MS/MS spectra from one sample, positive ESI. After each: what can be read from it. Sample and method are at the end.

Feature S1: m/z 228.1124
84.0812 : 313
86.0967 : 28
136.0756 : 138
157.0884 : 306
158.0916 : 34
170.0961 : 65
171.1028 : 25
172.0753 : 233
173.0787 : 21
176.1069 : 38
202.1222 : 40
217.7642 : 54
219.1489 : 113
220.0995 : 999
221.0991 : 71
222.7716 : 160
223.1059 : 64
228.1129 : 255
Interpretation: Low-mass fragments fit 136.0756 C8H10NO+, 84.0812 C5H10N+. Possible markers: 84.0812 (lysine or pipecolate immonium). tR 20.2 min.

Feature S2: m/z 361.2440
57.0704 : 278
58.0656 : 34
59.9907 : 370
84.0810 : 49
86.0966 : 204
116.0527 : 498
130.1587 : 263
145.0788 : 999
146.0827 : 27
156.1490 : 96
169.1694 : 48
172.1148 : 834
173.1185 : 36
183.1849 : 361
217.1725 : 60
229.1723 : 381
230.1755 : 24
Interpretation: Low-mass fragments fit 86.0966 C5H12N+, 57.0704 C4H9+. Possible markers: 86.0966 (leucine or isoleucine immonium). tR 20.3 min.

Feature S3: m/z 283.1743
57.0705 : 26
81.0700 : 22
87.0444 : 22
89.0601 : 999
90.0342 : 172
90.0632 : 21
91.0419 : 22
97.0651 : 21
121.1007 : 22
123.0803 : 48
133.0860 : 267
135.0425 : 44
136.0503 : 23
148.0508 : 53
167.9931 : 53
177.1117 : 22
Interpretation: Likely Hexaethylene glycol, OCCOCCOCCOCCOCCOCCO or a close isomer (C12H26O7, [M+H]+). Likely class: Organooxygen compounds. tR 20.3 min.
Ranked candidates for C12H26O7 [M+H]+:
- 45% Hexaethylene glycol, OCCOCCOCCOCCOCCOCCO
- 55% something else
Peak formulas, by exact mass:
- 133.0860 C6H13O3+
- 123.0803 C8H11O+
- 89.0601 C4H9O2+

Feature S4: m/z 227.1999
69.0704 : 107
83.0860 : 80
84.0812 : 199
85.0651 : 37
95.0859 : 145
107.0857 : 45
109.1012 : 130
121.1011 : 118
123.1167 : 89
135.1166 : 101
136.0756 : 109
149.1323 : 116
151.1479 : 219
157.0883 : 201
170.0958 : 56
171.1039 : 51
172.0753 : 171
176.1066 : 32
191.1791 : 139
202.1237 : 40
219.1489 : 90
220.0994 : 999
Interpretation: Mass differences fit 2 H2O to 191.1791. Low-mass fragments fit 123.1167 C9H15+, 109.1012 C8H13+, 95.0859 C7H11+, 83.0860 C6H11+, 69.0704 C5H9+. tR 20.8 min.

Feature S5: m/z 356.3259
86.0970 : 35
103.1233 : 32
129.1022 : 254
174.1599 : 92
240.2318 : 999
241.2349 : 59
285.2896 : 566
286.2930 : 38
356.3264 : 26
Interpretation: Tentative composition C20H42N3O2+. tR 20.9 min.
Peak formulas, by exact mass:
- 356.3264 C20H42N3O2+ precursor
- 240.2318 C15H30NO+
- 174.1599 C8H20N3O+
- 129.1022 C6H13N2O+

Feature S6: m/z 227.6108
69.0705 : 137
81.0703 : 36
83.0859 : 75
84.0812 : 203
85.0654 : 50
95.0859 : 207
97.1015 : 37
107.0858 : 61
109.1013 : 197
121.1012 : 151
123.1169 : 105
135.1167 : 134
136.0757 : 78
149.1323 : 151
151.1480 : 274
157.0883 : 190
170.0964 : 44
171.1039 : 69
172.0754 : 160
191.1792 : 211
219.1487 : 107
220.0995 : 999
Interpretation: Not annotated. tR 21.1 min.

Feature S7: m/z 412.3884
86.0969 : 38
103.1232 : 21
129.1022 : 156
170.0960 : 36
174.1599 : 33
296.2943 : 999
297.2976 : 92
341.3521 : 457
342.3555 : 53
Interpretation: Tentative composition C24H50N3O2+. tR 21.5 min.

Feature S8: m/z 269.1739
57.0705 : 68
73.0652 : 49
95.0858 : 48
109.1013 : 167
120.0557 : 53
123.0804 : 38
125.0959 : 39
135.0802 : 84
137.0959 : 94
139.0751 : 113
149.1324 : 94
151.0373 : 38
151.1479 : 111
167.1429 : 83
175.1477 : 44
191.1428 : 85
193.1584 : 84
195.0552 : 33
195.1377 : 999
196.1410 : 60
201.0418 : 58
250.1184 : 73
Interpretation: C15H25O4+; most likely C15H24O4 as [M+H]+. No structure assigned. tR 21.7 min.
Peak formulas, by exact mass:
- 195.1377 C12H19O2+ (C3H6O2 lost)
- 193.1584 C13H21O+ (C2H4O3 lost)
- 191.1428 C13H19O+ (C2H6O3 lost)
- 175.1477 C13H19+ (C2H6O4 lost)
- 167.1429 C11H19O+
- 151.1479 C11H19+
- 149.1324 C11H17+
- 139.0751 C8H11O2+
- 137.0959 C9H13O+
- 135.0802 C9H11O+
- 109.1013 C8H13+
- 95.0858 C7H11+
- 73.0652 C4H9O+
- 57.0705 C4H9+

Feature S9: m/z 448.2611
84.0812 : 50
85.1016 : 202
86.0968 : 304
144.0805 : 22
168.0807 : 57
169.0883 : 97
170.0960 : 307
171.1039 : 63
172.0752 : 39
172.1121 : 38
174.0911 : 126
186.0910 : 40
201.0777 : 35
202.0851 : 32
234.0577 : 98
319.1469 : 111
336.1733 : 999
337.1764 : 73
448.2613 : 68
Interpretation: C24H38N3O3S+; most likely C24H37N3O3S as [M+H]+. No structure assigned. tR 21.9 min.

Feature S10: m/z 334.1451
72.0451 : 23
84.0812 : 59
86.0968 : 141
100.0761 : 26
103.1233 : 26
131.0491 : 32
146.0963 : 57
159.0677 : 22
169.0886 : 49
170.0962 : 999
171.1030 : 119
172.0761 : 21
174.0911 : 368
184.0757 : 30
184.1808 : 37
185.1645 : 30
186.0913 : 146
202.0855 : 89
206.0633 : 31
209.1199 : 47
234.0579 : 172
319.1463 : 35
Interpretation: Low-mass fragments fit 146.0963 C10H12N+, 86.0968 C5H12N+, 84.0812 C5H10N+. tR 22.3 min.

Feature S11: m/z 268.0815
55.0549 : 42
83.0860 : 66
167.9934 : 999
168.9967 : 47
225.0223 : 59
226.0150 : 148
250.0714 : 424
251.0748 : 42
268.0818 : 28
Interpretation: C13H18NOS2+; most likely C13H17NOS2 as [M+H]+. No structure assigned. Likely class: Benzothiazoles. tR 23.0 min.
Ranked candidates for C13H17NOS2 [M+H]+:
- 23% 3-(1,3-benzothiazol-2-ylsulfanylmethyl)pentan-3-ol, CCC(O)(CC)CSc1nc2ccccc2s1
- 16% 1-(1,3-benzothiazol-2-ylsulfanyl)-2,3-dimethylbutan-2-ol, CC(C)C(C)(O)CSc1nc2ccccc2s1
- 61% something else
Peak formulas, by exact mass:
- 268.0818 C13H18NOS2+ precursor
- 250.0714 C13H16NS2+ (H2O lost)
- 167.9934 C7H6NS2+
- 83.0860 C6H11+
- 55.0549 C4H7+

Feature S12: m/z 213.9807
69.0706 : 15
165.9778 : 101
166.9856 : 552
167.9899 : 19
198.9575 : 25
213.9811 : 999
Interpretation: [M+H]+ of C8H7NS3; a weak lead is 2-(methyldisulfanyl)-1,3-benzothiazole, CSSc1nc2ccccc2s1 or something close to it. Likely class: Benzothiazoles. tR 23.0 min.
Ranked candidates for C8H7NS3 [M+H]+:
- 44% 2-(methyldisulfanyl)-1,3-benzothiazole, CSSc1nc2ccccc2s1
- 56% something else
Peak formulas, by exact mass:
- 213.9811 C8H8NS3+ precursor
- 166.9856 C7H5NS2+•
- 165.9778 C7H4NS2+ (CH4S lost)

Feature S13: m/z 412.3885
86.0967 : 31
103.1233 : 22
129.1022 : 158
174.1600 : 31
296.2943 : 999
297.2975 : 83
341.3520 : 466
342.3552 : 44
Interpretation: Tentative composition C24H50N3O2+. tR 23.7 min.

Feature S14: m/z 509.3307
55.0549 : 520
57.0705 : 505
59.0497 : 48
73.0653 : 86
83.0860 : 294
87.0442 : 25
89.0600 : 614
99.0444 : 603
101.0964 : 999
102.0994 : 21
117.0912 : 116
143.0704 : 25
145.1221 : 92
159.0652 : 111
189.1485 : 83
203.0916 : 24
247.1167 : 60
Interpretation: [M+H]+ of C25H48O10; a weak lead is bis[2-[2-(2-butoxyethoxy)ethoxy]ethyl] pentanedioate, CCCCOCCOCCOCCOC(=O)CCCC(=O)OCCOCCOCCOCCCC or something close to it. Likely class: Carboxylic acids and derivatives. tR 23.8 min.
Ranked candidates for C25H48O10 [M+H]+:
- 38% bis[2-[2-(2-butoxyethoxy)ethoxy]ethyl] pentanedioate, CCCCOCCOCCOCCOC(=O)CCCC(=O)OCCOCCOCCOCCCC
- 3% CCCCOCCOCCOCCOC(=O)CC(C)C(=O)OCCOCCOCCOCCCC (in silico)
- 59% something else
Peak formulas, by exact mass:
- 189.1485 C10H21O3+
- 159.0652 C7H11O4+
- 145.1221 C8H17O2+
- 117.0912 C6H13O2+
- 101.0964 C6H13O+
- 99.0444 C5H7O2+
- 89.0600 C4H9O2+
- 83.0860 C6H11+
- 73.0653 C4H9O+
- 59.0497 C3H7O+
- 57.0705 C4H9+
- 55.0549 C4H7+

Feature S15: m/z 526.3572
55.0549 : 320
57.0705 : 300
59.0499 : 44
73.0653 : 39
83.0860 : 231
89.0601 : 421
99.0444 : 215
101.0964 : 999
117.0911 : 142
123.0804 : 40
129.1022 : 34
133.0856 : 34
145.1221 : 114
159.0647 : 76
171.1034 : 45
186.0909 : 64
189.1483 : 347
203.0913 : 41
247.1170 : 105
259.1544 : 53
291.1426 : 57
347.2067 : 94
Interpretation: [M+NH4]+ of C25H48O10; a weak lead is bis[2-[2-(2-butoxyethoxy)ethoxy]ethyl] pentanedioate, CCCCOCCOCCOCCOC(=O)CCCC(=O)OCCOCCOCCOCCCC or something close to it. tR 24.0 min.
Ranked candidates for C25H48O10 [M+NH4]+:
- 20% bis[2-[2-(2-butoxyethoxy)ethoxy]ethyl] pentanedioate, CCCCOCCOCCOCCOC(=O)CCCC(=O)OCCOCCOCCOCCCC
- 3% CCCCOCCOCCOCCOC(=O)CCC(CCOCCOCCOCCCC)C(=O)O
- 77% something else
Peak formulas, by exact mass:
- 259.1544 C13H23O5+
- 203.0913 C9H15O5+
- 189.1483 C10H21O3+
- 186.0909 C12H12NO+
- 159.0647 C7H11O4+
- 145.1221 C8H17O2+
- 123.0804 C8H11O+
- 117.0911 C6H13O2+
- 101.0964 C6H13O+
- 99.0444 C5H7O2+
- 89.0601 C4H9O2+
- 83.0860 C6H11+
- 59.0499 C3H7O+
- 57.0705 C4H9+
- 55.0549 C4H7+

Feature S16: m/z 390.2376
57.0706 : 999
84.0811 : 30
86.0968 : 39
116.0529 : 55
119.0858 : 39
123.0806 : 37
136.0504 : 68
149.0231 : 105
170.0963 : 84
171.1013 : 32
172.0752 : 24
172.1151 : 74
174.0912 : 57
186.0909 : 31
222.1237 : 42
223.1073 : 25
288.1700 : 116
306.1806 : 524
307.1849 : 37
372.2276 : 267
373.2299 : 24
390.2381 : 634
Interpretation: Low-mass fragments fit 174.0912 C11H12NO+, 170.0963 C12H12N+, 149.0231 C8H5O3+, 136.0504 C6H6N3O+. tR 24.0 min.

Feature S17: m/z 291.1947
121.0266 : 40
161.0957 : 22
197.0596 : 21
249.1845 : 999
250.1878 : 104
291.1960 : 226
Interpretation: Composition C18H27O3+; not identified further. A better scan would help confirm this. tR 24.1 min.
Peak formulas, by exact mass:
- 291.1960 C18H27O3+ precursor
- 249.1845 C16H25O2+ (C2H2O lost)

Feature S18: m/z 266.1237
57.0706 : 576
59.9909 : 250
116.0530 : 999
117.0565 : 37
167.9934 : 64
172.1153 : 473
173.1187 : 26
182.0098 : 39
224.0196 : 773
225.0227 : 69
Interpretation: C11H24NO2S2+; most likely C11H23NO2S2 as [M+H]+. No structure assigned. tR 24.1 min.
Ranked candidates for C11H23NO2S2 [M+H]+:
- 19% CCCCN(CCCC)C(=S)S(=O)(=O)CC (in silico)
- 81% something else
Peak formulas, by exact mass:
- 172.1153 C9H18NS+ (C2H6O2S lost)
- 116.0530 C5H10NS+
- 59.9909 CH2NS+
- 57.0706 C4H9+

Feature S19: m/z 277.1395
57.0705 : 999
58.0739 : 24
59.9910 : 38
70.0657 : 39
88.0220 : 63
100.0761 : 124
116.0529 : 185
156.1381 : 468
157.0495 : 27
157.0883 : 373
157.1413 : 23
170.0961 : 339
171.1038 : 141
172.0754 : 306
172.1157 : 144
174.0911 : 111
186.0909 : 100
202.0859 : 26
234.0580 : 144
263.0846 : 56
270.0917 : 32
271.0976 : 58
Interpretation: C12H25N2OS2+; most likely C12H24N2OS2 as [M+H]+. No structure assigned. A better scan would help confirm this. tR 24.4 min.
Peak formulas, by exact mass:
- 172.1157 C9H18NS+
- 156.1381 C9H18NO+
- 116.0529 C5H10NS+
- 100.0761 C5H10NO+
- 88.0220 C3H6NS+
- 57.0705 C4H9+

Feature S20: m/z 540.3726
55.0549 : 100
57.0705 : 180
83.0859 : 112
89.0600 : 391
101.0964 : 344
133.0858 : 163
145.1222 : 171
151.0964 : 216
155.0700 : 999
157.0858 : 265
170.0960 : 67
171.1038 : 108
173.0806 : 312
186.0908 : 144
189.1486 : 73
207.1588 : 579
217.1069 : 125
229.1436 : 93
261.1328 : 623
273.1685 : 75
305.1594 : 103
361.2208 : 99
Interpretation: [M+NH4]+ of C26H50O10; a weak lead is bis[2-[2-(2-butoxyethoxy)ethoxy]ethyl] hexanedioate, CCCCOCCOCCOCCOC(=O)CCCCC(=O)OCCOCCOCCOCCCC or something close to it. tR 24.5 min.
Ranked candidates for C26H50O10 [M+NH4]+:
- 34% bis[2-[2-(2-butoxyethoxy)ethoxy]ethyl] hexanedioate, CCCCOCCOCCOCCOC(=O)CCCCC(=O)OCCOCCOCCOCCCC
- 66% something else
Peak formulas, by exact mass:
- 261.1328 C12H21O6+
- 229.1436 C12H21O4+
- 217.1069 C10H17O5+
- 207.1588 C10H23O4+
- 189.1486 C10H21O3+
- 186.0908 C12H12NO+
- 173.0806 C8H13O4+
- 171.1038 C12H13N+•
- 170.0960 C12H12N+
- 157.0858 C8H13O3+
- 155.0700 C8H11O3+
- 151.0964 C6H15O4+
- 145.1222 C8H17O2+
- 133.0858 C6H13O3+
- 101.0964 C6H13O+
- 89.0600 C4H9O2+
- 83.0859 C6H11+
- 57.0705 C4H9+
- 55.0549 C4H7+

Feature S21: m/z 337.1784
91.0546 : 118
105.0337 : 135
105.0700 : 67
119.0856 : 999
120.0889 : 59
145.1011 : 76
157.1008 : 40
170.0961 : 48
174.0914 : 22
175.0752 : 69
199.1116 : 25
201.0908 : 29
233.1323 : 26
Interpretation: C22H25O3+; most likely C22H24O3 as [M+H]+. No structure assigned. tR 24.9 min.
Peak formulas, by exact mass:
- 175.0752 C11H11O2+
- 145.1011 C11H13+
- 119.0856 C9H11+
- 105.0700 C8H9+
- 105.0337 C7H5O+
- 91.0546 C7H7+

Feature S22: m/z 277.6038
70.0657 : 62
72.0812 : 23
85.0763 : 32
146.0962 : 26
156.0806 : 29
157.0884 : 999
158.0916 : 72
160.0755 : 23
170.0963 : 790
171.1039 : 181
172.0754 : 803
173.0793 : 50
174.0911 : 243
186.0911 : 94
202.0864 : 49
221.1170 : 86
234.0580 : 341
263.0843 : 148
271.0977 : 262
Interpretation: Low-mass fragments fit 70.0657 C4H8N+. tR 24.9 min.

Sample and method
Source given for the study: environmental samples
Method: carboxylic derivatization
Study: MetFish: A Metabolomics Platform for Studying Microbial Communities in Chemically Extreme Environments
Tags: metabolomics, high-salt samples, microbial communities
